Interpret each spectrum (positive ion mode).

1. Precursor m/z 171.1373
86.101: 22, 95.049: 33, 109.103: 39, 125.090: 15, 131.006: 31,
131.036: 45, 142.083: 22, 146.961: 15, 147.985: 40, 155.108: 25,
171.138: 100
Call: Ion formula probably C10H19O2+. May be an in-source fragment. It comes off at 0.9 min.

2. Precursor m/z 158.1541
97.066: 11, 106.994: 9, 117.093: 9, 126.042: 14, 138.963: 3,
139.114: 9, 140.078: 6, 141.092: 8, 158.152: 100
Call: Ion formula probably C9H20NO+. It comes off at 0.9 min.

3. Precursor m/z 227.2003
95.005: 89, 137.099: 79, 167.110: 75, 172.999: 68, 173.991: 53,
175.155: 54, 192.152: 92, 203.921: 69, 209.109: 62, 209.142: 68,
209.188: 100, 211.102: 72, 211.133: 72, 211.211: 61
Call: Ion formula probably C14H27O2+. Much of the strong signal is not assigned to this ion. It comes off at 0.9 min.

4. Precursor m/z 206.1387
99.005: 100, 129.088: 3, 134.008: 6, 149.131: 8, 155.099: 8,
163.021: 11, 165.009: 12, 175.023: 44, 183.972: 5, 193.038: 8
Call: Ion formula probably C9H20NO4+. Much of the strong signal is not assigned to this ion. It comes off at 1.0 min.

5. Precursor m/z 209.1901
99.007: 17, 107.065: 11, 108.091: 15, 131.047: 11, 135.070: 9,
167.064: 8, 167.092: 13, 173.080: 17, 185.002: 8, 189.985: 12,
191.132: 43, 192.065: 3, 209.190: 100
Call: Ion formula probably C14H25O+. Another ion of the same compound would help confirm this. Much of the strong signal is not assigned to this ion. It comes off at 1.0 min.

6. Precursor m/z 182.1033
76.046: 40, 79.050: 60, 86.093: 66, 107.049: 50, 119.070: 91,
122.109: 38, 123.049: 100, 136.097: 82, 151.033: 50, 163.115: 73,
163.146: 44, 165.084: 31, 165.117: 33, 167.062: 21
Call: Mass differences fit CH2O2 to 136.097. By mass alone: 136.097 C5H14NO3+, 119.070 C5H11O3+. It comes off at 1.1 min.

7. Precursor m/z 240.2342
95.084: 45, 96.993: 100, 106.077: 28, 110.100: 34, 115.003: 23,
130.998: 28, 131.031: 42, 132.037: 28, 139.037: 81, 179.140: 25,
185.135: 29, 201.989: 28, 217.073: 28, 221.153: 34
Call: No annotation. It comes off at 1.2 min.

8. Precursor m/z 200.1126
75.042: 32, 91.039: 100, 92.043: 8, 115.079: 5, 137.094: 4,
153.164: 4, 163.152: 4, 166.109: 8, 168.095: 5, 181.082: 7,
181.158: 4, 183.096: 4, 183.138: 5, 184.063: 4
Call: C6H18NO6+; most likely C6H14O6 as [M+NH4]+. No structure assigned. A better scan would help confirm this. Estimated probability 0.88. It comes off at 1.4 min.
Peak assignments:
m/z 91.039 C3H7O3+
Ranked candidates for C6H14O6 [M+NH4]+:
2-hydroperoxy-2-(2-hydroperoxypropan-2-ylperoxy)propane, CC(C)(OO)OOC(C)(C)OO 0.10
1-hydroperoxy-1-(1-hydroperoxypropylperoxy)propane, CCC(OO)OOC(CC)OO 0.09
dimethoxymethylperoxy(dimethoxy)methane, COC(OC)OOC(OC)OC 0.06
OOCCCOOCCCOO (in silico) 0.03
none of these 0.72

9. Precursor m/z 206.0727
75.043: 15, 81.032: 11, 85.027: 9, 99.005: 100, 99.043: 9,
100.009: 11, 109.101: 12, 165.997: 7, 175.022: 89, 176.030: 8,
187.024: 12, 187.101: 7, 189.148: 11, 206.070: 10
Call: No annotation. It comes off at 1.4 min.

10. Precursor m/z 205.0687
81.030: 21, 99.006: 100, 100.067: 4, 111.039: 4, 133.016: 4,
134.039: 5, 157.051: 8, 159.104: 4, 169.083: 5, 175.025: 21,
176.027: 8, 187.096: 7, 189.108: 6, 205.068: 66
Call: Ion formula probably C6H14NaO6+. A better scan would help confirm this. Estimated probability 0.82. It comes off at 1.7 min.
Peak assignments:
m/z 81.030 C3H6NaO+
m/z 205.068 C6H14NaO6+ precursor

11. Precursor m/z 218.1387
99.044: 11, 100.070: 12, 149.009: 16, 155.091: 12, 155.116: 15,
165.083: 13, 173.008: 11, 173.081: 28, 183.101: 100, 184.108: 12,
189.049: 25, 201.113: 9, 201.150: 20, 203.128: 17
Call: Ion formula probably C10H20NO4+. Estimated probability 0.88. It comes off at 2.0 min.
Peak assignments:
m/z 99.044 C5H7O2+
m/z 173.081 C8H13O4+ loss of C2H7N
m/z 183.101 C10H15O3+ loss of H2O + NH3
m/z 201.113 C10H17O4+ loss of NH3

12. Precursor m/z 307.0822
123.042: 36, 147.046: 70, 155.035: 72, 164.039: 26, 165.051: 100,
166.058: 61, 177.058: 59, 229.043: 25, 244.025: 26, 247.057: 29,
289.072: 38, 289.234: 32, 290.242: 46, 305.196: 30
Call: Ion formula probably C15H15O7+. A better scan would help confirm this. Much of the strong signal is not assigned to this ion. It comes off at 2.0 min.

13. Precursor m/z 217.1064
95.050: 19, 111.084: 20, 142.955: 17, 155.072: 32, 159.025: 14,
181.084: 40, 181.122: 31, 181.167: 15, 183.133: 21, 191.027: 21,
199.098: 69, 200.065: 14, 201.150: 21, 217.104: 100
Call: Mass differences fit 2 H2O to 181.084. By mass alone: 95.050 C6H7O+. It comes off at 2.2 min.

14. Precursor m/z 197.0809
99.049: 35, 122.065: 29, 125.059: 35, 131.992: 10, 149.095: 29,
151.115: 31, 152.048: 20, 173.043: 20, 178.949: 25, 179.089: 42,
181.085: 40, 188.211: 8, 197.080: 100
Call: Composition C10H13O4+; not identified further. A better scan would help confirm this. It comes off at 2.2 min.

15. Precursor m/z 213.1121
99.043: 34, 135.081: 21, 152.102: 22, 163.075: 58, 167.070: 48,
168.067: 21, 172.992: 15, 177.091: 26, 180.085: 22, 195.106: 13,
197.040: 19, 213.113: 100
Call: Ion formula probably C11H17O4+. Estimated probability 0.73. It comes off at 2.2 min.
Peak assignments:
m/z 99.043 C5H7O2+
m/z 135.081 C9H11O+ loss of C2H6O3
m/z 163.075 C10H11O2+ loss of CH6O2
m/z 167.070 C9H11O3+ loss of C2H6O
m/z 177.091 C11H13O2+ loss of 2 H2O
m/z 213.113 C11H17O4+ precursor
Ranked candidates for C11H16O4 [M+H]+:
4-(3-hydroxypropyl)-2,6-dimethoxyphenol, COc1cc(CCCO)cc(OC)c1O 0.42
CCC1COC(=O)C2(C(=O)OC)CC2C1 0.03
none of these 0.55

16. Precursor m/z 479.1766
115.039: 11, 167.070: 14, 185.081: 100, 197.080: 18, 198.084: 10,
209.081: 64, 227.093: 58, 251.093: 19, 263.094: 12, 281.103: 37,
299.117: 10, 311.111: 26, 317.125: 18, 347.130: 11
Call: [M+H]+ of C20H30O13; probably Kelampayoside A, COc1cc(OC2OC(COC3OCC(O)(CO)C3O)C(O)C(O)C2O)cc(OC)c1OC or a near isomer. Class: Organooxygen compounds. Estimated probability 0.86. It comes off at 2.3 min.
Peak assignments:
m/z 115.039 C5H7O3+
m/z 167.070 C9H11O3+
m/z 185.081 C9H13O4+
m/z 197.080 C10H13O4+
m/z 209.081 C11H13O4+
m/z 281.103 C14H17O6+
m/z 311.111 C15H19O7+
Ranked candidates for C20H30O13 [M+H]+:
Kelampayoside A, COc1cc(OC2OC(COC3OCC(O)(CO)C3O)C(O)C(O)C2O)cc(OC)c1OC 0.24
COc1cc(OC2OC(COC3OCC(O)C(O)C3O)C(O)C(O)C2O)cc(OC)c1OC 0.03
none of these 0.73

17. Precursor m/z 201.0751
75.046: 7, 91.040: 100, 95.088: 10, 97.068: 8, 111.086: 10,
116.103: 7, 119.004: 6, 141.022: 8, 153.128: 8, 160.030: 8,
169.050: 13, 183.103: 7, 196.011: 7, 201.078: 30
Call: Ion formula probably C9H13O5+. Estimated probability 0.64. It comes off at 2.3 min.
Peak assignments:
m/z 91.040 C3H7O3+
m/z 169.050 C8H9O4+ loss of CH4O
m/z 201.078 C9H13O5+ precursor

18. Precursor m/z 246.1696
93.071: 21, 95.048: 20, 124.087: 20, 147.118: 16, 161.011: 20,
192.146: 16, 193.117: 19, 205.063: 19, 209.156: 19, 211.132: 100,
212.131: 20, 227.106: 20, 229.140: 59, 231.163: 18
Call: Composition C12H24NO4+; not identified further. It comes off at 2.3 min.

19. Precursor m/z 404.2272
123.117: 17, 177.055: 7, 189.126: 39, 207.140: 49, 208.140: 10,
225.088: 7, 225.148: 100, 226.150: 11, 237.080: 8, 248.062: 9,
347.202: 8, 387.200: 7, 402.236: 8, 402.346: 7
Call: Ion formula probably C19H34NO8+. Estimated probability 0.58. It comes off at 2.4 min.
Peak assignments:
m/z 123.117 C9H15+
m/z 177.055 C10H9O3+
m/z 189.126 C13H17O+
m/z 225.148 C13H21O3+
m/z 387.200 C19H31O8+ loss of NH3
Ranked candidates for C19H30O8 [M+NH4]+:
CC(=O)C=CC12OC1(C)CC(OC1OC(CO)C(O)C(O)C1O)CC2(C)C 0.18
Sonchuionoside C, CC(=O)C=CC1=C(C)C(O)C(OC2OC(CO)C(O)C(O)C2O)CC1(C)C 0.08
none of these 0.74

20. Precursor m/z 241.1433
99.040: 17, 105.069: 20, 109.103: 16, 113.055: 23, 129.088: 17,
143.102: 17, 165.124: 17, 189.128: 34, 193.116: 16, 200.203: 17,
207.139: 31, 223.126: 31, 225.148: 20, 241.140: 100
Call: Mass differences fit C5H8O4 to 109.103. It comes off at 2.4 min.

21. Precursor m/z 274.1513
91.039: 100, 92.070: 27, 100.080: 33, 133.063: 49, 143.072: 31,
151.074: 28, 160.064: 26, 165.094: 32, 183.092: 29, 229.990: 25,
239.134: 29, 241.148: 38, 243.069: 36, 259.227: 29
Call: By mass alone: 92.070 C3H10NO2+. It comes off at 2.4 min.

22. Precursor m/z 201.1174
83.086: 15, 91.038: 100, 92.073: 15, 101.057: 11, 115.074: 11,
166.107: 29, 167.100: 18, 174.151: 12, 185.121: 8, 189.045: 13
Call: By mass alone: 83.086 C6H11+. It comes off at 2.4 min.

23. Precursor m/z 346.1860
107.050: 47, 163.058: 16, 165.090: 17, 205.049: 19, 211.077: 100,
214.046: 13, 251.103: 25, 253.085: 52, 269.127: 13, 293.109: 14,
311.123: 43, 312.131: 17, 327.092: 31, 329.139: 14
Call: Ion formula probably C16H28NO7+. Another ion of the same compound would help confirm this. Much of the strong signal is not assigned to this ion. It comes off at 2.5 min.

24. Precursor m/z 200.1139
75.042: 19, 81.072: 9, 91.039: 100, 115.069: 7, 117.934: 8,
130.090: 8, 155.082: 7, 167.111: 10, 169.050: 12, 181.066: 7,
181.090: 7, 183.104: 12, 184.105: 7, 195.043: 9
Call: C6H18NO6+; most likely C6H14O6 as [M+NH4]+. No structure assigned. A better scan would help confirm this. Estimated probability 0.91. It comes off at 2.5 min.
Peak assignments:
m/z 91.039 C3H7O3+

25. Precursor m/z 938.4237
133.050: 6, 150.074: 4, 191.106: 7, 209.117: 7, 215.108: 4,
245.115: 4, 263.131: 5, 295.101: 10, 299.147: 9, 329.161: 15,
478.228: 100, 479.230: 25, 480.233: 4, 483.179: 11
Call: Tentatively CC(CCc1ccc(O)cc1)OC1OC(COC2OCC(O)(CO)C2O)C(O)C(O)C1O or a related isomer (C21H32O11, [2M+NH4]+). Another ion of the same compound would help confirm this. Estimated probability 0.52. It comes off at 2.6 min.
Peak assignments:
m/z 133.050 C5H9O4+
m/z 191.106 C12H15O2+
m/z 209.117 C12H17O3+
m/z 215.108 C14H15O2+
m/z 295.101 C11H19O9+
m/z 299.147 C15H23O6+
m/z 478.228 C21H36NO11+
m/z 483.179 C30H27O6+

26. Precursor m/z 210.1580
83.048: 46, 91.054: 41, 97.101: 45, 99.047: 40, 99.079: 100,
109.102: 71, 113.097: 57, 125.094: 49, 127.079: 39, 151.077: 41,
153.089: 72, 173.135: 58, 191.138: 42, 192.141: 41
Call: By mass alone: 113.097 C7H13O+, 97.101 C7H13+. It comes off at 2.6 min.

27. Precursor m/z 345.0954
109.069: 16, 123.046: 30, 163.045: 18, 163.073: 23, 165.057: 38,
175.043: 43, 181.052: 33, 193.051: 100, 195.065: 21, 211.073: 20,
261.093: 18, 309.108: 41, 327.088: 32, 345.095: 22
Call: Ion formula probably C18H17O7+. Another ion of the same compound would help confirm this. Much of the strong signal is not assigned to this ion. It comes off at 2.6 min.

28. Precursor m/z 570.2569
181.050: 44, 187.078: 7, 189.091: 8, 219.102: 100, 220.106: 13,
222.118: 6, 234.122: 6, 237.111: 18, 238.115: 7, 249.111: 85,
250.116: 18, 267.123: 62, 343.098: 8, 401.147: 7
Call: Ion formula probably C27H40NO12+. Class: Lignan glycosides. Estimated probability 0.65. It comes off at 2.6 min.
Peak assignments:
m/z 181.050 C9H9O4+
m/z 189.091 C12H13O2+
m/z 219.102 C13H15O3+
m/z 237.111 C13H17O4+
m/z 249.111 C14H17O4+
m/z 267.123 C14H19O5+
Ranked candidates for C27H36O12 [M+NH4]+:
Lyoniside, COc1cc(C2c3c(cc(OC)c(O)c3OC)CC(CO)C2COC2OCC(O)C(O)C2O)cc(OC)c1O 0.11
COc1cc(C2c3c(cc(OC)c(OC4OCC(O)C(O)C4O)c3OC)CC(CO)C2CO)cc(OC)c1O 0.03
none of these 0.86

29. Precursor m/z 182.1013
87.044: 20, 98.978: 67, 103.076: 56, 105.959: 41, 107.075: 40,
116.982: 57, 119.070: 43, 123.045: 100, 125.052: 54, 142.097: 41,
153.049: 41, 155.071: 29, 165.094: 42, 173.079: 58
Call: By mass alone: 119.070 C5H11O3+. It comes off at 2.7 min.

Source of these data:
MS platform: maXis
Run type: blank
Project: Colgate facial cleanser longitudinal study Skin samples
